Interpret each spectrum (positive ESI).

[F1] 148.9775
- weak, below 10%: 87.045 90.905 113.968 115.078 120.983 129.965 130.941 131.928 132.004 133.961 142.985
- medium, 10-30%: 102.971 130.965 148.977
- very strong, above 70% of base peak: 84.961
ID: Probably not a sample metabolite as such: iron adduct ion, FeC2H7NO3+. Confidence 0.96. Retention time: 1.7 min.

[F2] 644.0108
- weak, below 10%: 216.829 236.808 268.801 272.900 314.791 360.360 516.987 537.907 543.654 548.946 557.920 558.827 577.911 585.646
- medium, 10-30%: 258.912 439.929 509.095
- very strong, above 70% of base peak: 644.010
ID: Likely inorganic or metal-containing ion. Confidence 0.65. Retention time: 2.0 min.

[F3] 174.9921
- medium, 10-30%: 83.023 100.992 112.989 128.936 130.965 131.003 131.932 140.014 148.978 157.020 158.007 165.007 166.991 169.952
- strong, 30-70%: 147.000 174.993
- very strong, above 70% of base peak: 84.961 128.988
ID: Probably not a sample metabolite as such: calcium adduct ion, CaC4H7O5+. This scan alone may not settle the call. Confidence 0.73. Retention time: 1.8 min.

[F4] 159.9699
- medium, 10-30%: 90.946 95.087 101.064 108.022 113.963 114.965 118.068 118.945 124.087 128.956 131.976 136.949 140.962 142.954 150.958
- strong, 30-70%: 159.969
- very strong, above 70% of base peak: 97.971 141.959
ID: Likely inorganic or metal-containing ion. Confidence 0.80. Retention time: 1.5 min.

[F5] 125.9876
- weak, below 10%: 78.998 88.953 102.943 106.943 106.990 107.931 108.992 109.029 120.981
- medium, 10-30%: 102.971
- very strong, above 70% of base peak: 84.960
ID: Likely inorganic or metal-containing ion. Confidence 0.80. Retention time: 2.0 min.

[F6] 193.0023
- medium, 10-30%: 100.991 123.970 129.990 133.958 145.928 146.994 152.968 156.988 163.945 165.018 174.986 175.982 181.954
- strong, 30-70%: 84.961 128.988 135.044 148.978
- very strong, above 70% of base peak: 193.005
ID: Likely inorganic or metal-containing ion. Confidence 0.65. Retention time: 1.6 min.

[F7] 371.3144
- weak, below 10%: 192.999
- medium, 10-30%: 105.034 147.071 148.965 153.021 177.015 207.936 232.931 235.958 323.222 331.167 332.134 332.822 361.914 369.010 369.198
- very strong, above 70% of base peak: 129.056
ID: Ion formula C22H43O4+; adduct and structure open. This scan alone may not settle the call. Much of the strong signal is not assigned to this ion. Retention time: 1.6 min.

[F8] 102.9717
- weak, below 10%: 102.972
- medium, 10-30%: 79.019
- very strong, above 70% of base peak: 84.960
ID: Likely inorganic or metal-containing ion. Confidence 0.80. Retention time: 1.6 min.

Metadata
MS platform: maXis 4G
Run type: blank
Title: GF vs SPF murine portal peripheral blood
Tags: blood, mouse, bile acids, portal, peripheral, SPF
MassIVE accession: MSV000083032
